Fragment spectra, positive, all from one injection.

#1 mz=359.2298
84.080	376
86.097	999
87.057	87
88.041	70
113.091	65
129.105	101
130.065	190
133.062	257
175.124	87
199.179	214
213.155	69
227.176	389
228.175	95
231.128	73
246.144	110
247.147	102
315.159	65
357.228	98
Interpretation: Ion formula probably C16H31N4O5+. Confidence 0.63. RT = 1.6 min.
Peaks: 246.144 C10H20N3O4+; 227.176 C12H23N2O2+; 175.124 C11H15N2+; 133.062 C4H9N2O3+; 130.065 C9H8N+; 86.097 C5H12N+
Candidates for C16H30N4O5 [M+H]+, with the chance of each: Ile-Ile-Asn, CCC(C)C(N)C(=O)NC(C(=O)NC(CC(N)=O)C(=O)O)C(C)CC (0.14); Leu-Ile-Asn, CCC(C)C(NC(=O)C(N)CC(C)C)C(=O)NC(CC(N)=O)C(=O)O (0.11); Ile-Leu-Asn, CCC(C)C(N)C(=O)NC(CC(C)C)C(=O)NC(CC(N)=O)C(=O)O (0.09); CCC(C)C(N)C(=O)NC(C(=O)NCC(=O)NCC(=O)O)C(C)CC (0.05); not listed (0.61)

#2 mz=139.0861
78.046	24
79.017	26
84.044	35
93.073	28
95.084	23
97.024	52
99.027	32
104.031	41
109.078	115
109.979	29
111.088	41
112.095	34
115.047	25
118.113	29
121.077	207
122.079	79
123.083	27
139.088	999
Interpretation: Composition C7H11N2O+; not identified further. This scan alone may not settle the call. RT = 1.6 min

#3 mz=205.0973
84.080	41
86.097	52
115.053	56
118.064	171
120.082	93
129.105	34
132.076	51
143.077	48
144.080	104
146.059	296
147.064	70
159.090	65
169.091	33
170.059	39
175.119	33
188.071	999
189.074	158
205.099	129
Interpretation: Likely Tryptophan, NC(Cc1c[nH]c2ccccc12)C(=O)O (C11H12N2O2, [M+H]+). Class: Indoles and derivatives. This scan alone may not settle the call. Confidence 0.81. RT = 1.6 min.
Peaks: 205.099 C11H13N2O2+ (precursor); 188.071 C11H10NO2+ (NH3 lost); 144.080 C10H10N+ (CH3NO2 lost); 118.064 C8H8N+ (*c1c[nH]c2ccccc12); 84.080 C5H10N+
Candidates for C11H12N2O2 [M+H]+, with the chance of each: Tryptophan, NC(Cc1c[nH]c2ccccc12)C(=O)O (0.81); not listed (0.19)

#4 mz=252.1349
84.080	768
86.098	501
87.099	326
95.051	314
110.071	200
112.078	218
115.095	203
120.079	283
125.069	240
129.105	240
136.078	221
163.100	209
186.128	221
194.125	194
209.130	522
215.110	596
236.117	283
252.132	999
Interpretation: Neutral losses: HNCO to 209.130. By mass alone: 110.071 C5H8N3+, 84.080 C5H10N+. Often a marker: 110.071 (histidine immonium), 84.080 (lysine or pipecolate immonium); isomers are possible. RT = 1.6 min

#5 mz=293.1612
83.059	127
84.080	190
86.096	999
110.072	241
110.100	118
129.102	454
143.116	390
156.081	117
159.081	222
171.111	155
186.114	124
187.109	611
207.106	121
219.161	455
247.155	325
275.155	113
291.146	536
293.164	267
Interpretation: Ion formula probably C14H21N4O3+. Confidence 0.58. RT = 1.7 min.
Peaks: 293.164 C14H21N4O3+ (precursor); 247.155 C13H19N4O+ (CH2O2 lost); 219.161 C12H19N4+ (C2H2O3 lost); 187.109 C8H15N2O3+; 186.114 C9H16NO3+; 159.081 C11H11O+; 156.081 C11H10N+; 129.102 C6H13N2O+; 110.072 C5H8N3+; 86.096 C5H12N+; 84.080 C5H10N+

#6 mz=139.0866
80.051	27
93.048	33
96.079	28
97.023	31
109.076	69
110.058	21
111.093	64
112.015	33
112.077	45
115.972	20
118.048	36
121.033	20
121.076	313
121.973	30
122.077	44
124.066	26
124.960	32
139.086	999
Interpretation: Ion C7H11N2O+, likely [M+H]+ of C7H10N2O; structure open. Confidence 0.85. RT = 1.6 min.
Peaks: 139.086 C7H11N2O+ (precursor); 121.076 C7H9N2+ (H2O lost); 112.077 C6H10NO+ (HCN lost); 109.076 C6H9N2+ (CH2O lost)
Candidates for C7H10N2O [M+H]+, with the chance of each: 4-ethyl-1-hydroxypyridin-2-imine, CCc1ccn(O)c(=N)c1 (0.13); CCc1cncc(CO)n1 (in silico) (0.10); (5-cyclopropyl-1H-imidazol-2-yl)methanol, OCc1ncc(C2CC2)[nH]1 (0.04); [2-(methylamino)-3-pyridinyl]methanol, CNc1ncccc1CO (0.04); not listed (0.69)

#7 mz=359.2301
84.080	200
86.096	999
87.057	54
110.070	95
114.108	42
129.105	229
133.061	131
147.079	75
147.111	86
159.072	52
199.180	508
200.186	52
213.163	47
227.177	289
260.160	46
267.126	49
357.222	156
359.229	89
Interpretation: [M+H]+ of C16H30N4O5; a weak lead is Ile-Leu-Asn, CCC(C)C(N)C(=O)NC(CC(C)C)C(=O)NC(CC(N)=O)C(=O)O or something close to it. Confidence 0.50. RT = 1.6 min.
Peaks: 359.229 C16H31N4O5+ (precursor); 260.160 C11H22N3O4+ (C5H9NO lost); 227.177 C12H23N2O2+; 199.180 C11H23N2O+; 133.061 C4H9N2O3+; 86.096 C5H12N+; 84.080 C5H10N+
Candidates for C16H30N4O5 [M+H]+, with the chance of each: Ile-Leu-Asn, CCC(C)C(N)C(=O)NC(CC(C)C)C(=O)NC(CC(N)=O)C(=O)O (0.05); Leu-Ile-Asn, CCC(C)C(NC(=O)C(N)CC(C)C)C(=O)NC(CC(N)=O)C(=O)O (0.04); Leu-Leu-Asn, CC(C)CC(N)C(=O)NC(CC(C)C)C(=O)NC(CC(N)=O)C(=O)O (0.04); Ile-Ile-Asn, CCC(C)C(N)C(=O)NC(C(=O)NC(CC(N)=O)C(=O)O)C(C)CC (0.03); not listed (0.84)

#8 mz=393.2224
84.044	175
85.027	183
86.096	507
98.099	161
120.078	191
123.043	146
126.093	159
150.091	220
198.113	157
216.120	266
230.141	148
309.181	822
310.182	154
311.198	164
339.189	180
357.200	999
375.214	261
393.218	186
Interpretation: Ion formula probably C17H33N2O8+. This scan alone may not settle the call. Confidence 0.82. RT = 1.6 min.
Peaks: 375.214 C17H31N2O7+ (H2O lost); 311.198 C16H27N2O4+ (CH6O4 lost); 309.181 C16H25N2O4+ (CH8O4 lost); 230.141 C11H20NO4+; 198.113 C10H16NO3+; 150.091 C9H12NO+; 86.096 C5H12N+; 84.044 C4H6NO+

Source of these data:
Species: Eggerthella lenta
Acquired on: maXis
Preparation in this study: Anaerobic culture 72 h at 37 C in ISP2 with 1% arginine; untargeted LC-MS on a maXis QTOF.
Study design: Thirty isolates of Eggerthella lenta and a few related species were grown for 72 h in ISP2 medium with 1% arginine under anaerobic conditions. Each isolate was analysed in triplicate by untargeted LC-MS, with blanks included. The design compares metabolite profiles across strains.
Time: 72 h
Strain: 1160AFAAUCSF
Setting: anaerobic, 37 C
Medium: ISP2 with 1% arginine
Method: maXis
Study: UCSF E lenta cultures of 30 isolates
Tags: culture
MassIVE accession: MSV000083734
